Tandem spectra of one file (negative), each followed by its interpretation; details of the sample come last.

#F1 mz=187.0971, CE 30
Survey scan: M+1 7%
187.097   980 [C9H15O4- precursor], 161.099   34, 145.132   32, 144.065   41, 144.043   35, 142.086   46, 142.049   38, 128.034   33, 125.096   1000 [C8H13O- (loss of CH2O3)], 99.924   45, 91.872   34, 59.012   55 [C2H3O2- (loss of C7H12O2)], 57.033   31
Call: [M-H]- of C9H16O4; best candidate, uncertain: Azelaic acid, O=C(O)CCCCCCCC(=O)O. (p = 0.53). Eluted at 10.9 min.
Ranked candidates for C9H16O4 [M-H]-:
Azelaic acid, O=C(O)CCCCCCCC(=O)O 53%
3-ethylheptanedioic acid, CCC(CCCC(=O)O)CC(=O)O 6%
3,4-dimethylheptanedioic acid, CC(CCC(=O)O)C(C)CC(=O)O 5%
none of these 36%

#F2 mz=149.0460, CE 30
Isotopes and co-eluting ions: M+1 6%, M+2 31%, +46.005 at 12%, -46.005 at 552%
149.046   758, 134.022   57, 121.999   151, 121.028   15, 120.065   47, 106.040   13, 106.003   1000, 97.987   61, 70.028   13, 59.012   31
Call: Ranked ion formulas (unconfirmed): C6H5N4O- 0.87. Eluted at 10.8 min.

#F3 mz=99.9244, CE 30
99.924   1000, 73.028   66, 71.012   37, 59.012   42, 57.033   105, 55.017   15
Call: Unknown. Eluted at 10.8 min.

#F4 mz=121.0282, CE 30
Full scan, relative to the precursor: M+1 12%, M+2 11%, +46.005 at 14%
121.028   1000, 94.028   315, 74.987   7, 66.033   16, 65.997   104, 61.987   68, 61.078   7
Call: Ion formula probably C7H5O2-. Eluted at 10.8 min.

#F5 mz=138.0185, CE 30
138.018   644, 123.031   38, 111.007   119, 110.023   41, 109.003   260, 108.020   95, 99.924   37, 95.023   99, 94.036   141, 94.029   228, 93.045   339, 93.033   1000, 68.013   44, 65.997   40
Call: C6H4NO3-; most likely C6H5NO3 as [M-H]-. No structure assigned. The spectrum may be mixed. Eluted at 10.7 min.

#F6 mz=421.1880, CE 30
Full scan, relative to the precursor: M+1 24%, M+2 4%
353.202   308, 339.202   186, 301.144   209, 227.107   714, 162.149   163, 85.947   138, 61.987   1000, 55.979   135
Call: Ranked ion formulas (unconfirmed): C21H30N2O5P- 0.50. If C21H30N2O5P-: peaks explained: 227.107 C15H15O2-, 162.149 C8H20NO2-. Eluted at 10.8 min.

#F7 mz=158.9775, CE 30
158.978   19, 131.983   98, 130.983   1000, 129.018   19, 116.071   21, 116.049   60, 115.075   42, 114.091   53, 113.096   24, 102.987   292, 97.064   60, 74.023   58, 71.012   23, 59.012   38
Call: Reads as magnesium adduct ion (MgC3H3O6-). A better scan would help confirm this. (p = 0.84) The spectrum may be mixed. Eluted at 10.8 min.

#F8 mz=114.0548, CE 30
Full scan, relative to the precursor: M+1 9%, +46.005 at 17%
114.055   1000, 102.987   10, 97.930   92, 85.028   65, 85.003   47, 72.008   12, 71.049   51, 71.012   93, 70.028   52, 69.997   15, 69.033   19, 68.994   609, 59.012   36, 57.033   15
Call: Ion formula C5H8NO2-; adduct and structure open. Eluted at 10.8 min.

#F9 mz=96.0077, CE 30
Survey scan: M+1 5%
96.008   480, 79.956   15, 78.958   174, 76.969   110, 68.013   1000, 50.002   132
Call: Precursor loses CO to 68.013, CH2O2 to 50.002. Fragments with one fitting formula: 68.013 C3H2NO-. Eluted at 10.8 min.

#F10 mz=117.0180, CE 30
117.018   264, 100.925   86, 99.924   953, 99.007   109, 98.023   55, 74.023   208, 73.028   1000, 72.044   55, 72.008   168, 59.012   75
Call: [M-H]- of C4H6O4; best candidate, uncertain: Succinic acid, O=C(O)CCC(=O)O. The spectrum may be mixed. Eluted at 10.8 min.

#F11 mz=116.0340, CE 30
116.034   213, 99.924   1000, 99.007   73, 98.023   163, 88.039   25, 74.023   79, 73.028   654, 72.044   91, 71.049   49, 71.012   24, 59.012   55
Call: C4H6NO3-; most likely C4H7NO3 as [M-H]-. No structure assigned. The spectrum may be mixed. Eluted at 10.9 min.

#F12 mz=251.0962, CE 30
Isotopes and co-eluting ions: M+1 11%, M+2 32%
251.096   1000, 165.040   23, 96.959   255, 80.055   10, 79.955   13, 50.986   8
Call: Ranked ion formulas (unconfirmed): C10H19O5S- 0.26. Eluted at 10.7 min.

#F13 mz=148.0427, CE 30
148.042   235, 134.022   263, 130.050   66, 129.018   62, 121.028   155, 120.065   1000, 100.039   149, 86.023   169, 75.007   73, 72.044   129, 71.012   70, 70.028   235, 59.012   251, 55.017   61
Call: Precursor loses CH4S to 100.039. Fragments with one fitting formula: 86.023 C3H4NO2-, 72.044 C3H6NO-, 71.012 C3H3O2-, 70.028 C3H4NO-, 59.012 C2H3O2-, 55.017 C3H3O-. Eluted at 10.6 min.

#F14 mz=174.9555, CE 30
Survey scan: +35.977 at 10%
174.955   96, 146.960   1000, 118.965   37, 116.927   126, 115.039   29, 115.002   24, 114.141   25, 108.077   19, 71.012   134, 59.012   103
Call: Reads as inorganic or metal-containing ion. (p = 0.80). Eluted at 10.8 min.

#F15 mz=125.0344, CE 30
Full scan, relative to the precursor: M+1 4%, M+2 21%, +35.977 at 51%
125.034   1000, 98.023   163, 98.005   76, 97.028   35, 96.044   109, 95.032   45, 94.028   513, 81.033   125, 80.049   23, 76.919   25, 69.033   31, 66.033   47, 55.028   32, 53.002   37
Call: C5H5N2O2-; most likely C5H6N2O2 as [M-H]-. No structure assigned. Eluted at 10.8 min.

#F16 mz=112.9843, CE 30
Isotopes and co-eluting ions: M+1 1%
112.985   75 [C2F3O2- precursor], 85.028   70, 85.003   64, 69.033   39, 68.994   1000 [CF3- (loss of CO2)], 57.033   27
Call: [M-H]- of C2HF3O2, probably Trifluoroacetic acid, O=C(O)C(F)(F)F. (p = 0.81). Eluted at 10.8 min.
Ranked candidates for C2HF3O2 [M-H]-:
Trifluoroacetic acid, O=C(O)C(F)(F)F 81%
none of these 19%

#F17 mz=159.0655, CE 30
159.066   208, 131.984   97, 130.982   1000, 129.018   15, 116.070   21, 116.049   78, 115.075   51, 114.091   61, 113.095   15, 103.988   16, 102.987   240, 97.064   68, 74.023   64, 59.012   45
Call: Ion formula probably C7H11O4-. Some main peaks are unassigned, so the spectrum may be mixed. The spectrum may be mixed. Eluted at 10.7 min.

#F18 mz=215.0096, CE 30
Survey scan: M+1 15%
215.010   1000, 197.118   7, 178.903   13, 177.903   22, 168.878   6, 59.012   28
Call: Reads as inorganic or metal-containing ion. A better scan would help confirm this. (p = 0.78). Eluted at 10.8 min.

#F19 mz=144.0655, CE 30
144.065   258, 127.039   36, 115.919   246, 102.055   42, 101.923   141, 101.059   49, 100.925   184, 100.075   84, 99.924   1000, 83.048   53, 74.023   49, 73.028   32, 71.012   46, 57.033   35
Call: C6H10NO3-; most likely C6H11NO3 as [M-H]-. No structure assigned. Some main peaks are unassigned, so the spectrum may be mixed. The spectrum may be mixed. Eluted at 10.6 min.

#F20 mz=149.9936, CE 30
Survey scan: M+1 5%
149.993   1000 [C5N3O3- precursor], 134.022   16, 121.998   120 [C4N3O2- (loss of CO)], 118.899   253, 108.019   10, 107.049   14, 107.006   11, 106.003   792 [C4N3O- (loss of CO2)], 101.023   36, 97.987   46, 89.023   46, 79.028   11, 71.012   16, 59.012   34
Call: C5N3O3-; most likely C5HN3O3 as [M-H]-. No structure assigned. (p = 0.86). Eluted at 10.9 min.
Ranked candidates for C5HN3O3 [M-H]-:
[1,3]oxazolo[5,4-d]pyrimidine-2,5-dione, O=C1N=CC2=NC(=O)OC2=N1 6%
[1,2]oxazolo[3,4-d]pyridazine-3,7-dione, O=C1N=NC=C2C(=O)ON=C12 5%
none of these 89%

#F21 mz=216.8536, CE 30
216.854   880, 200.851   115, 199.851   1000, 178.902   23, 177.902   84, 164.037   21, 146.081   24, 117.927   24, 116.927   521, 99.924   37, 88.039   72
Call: Reads as inorganic or metal-containing ion. (p = 0.80). Eluted at 10.9 min.

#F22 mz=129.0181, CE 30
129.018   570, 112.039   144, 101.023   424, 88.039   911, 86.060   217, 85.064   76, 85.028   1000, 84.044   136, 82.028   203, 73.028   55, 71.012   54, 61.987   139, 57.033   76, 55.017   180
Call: Ion formula probably C5H5O4-. May be an in-source fragment. The spectrum may be mixed. Eluted at 10.9 min.

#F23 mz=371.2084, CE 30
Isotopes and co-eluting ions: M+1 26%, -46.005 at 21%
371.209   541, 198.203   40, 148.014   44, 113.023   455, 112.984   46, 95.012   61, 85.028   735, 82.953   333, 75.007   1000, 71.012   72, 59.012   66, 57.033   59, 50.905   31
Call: Ranked ion formulas (unconfirmed): C19H31O7- 0.14. Fragments with one fitting formula: 75.007 C2H3O3-, 71.012 C3H3O2-, 59.012 C2H3O2-, 57.033 C3H5O-. Eluted at 10.8 min.

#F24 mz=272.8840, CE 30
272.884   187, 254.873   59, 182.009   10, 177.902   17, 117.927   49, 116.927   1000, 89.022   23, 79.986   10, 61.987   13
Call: Reads as inorganic or metal-containing ion. (p = 0.80). Eluted at 10.9 min.

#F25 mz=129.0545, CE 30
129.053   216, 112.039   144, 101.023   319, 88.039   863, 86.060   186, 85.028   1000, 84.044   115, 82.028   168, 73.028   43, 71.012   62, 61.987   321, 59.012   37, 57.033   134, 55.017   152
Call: Precursor loses C2H4 to 101.023. Fragments with one fitting formula: 88.039 C3H6NO2-, 71.012 C3H3O2-, 57.033 C3H5O-, 55.017 C3H3O-. The spectrum may be mixed. Eluted at 10.8 min.

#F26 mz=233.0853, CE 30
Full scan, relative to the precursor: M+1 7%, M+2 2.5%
233.085   1000 [C10H17O4S- precursor], 96.959   610 [HO4S- (loss of C10H16)], 83.873   6
Call: Ion formula probably C10H17O4S-. This ion alone may not settle the call. (p = 0.51). Eluted at 10.7 min.

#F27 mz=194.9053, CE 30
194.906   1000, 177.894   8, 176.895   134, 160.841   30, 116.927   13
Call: Reads as inorganic or metal-containing ion. (p = 0.80). Eluted at 10.7 min.

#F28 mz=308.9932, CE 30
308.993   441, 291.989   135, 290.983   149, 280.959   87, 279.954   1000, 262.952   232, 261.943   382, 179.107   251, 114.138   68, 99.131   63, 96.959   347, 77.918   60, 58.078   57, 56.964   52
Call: Reads as inorganic or metal-containing ion. (p = 0.80). Eluted at 10.9 min.

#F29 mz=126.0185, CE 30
126.018   1000 [C5H4NO3- precursor], 98.023   358 [C4H4NO2- (loss of CO)], 95.032   33, 85.028   29, 85.003   28, 83.049   120, 81.033   43, 72.008   58 [C2H2NO2- (loss of C3H2O)], 55.028   47, 55.017   47 [C3H3O- (loss of C2HNO2)], 54.963   23, 53.002   173 [C3HO- (loss of C2H3NO2)]
Call: C5H4NO3-; most likely C5H5NO3 as [M-H]-. No structure assigned. (p = 0.77) The spectrum may be mixed. Eluted at 10.8 min.

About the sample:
Sample origin: Mus musculus
Instrument: Thermo Q Exactive Orbitrap
Preparation in this study: 20 mg kidney homogenized in cold methanol with 2-chlorophenylalanine, filtered; HSS T3 reversed-phase UPLC, Q Exactive Orbitrap, positive and negative modes.
Treatment: sham surgery
Method: negative mode
Material: kidney
Strain: C57BL/6
Time: day 21 after surgery
Dataset: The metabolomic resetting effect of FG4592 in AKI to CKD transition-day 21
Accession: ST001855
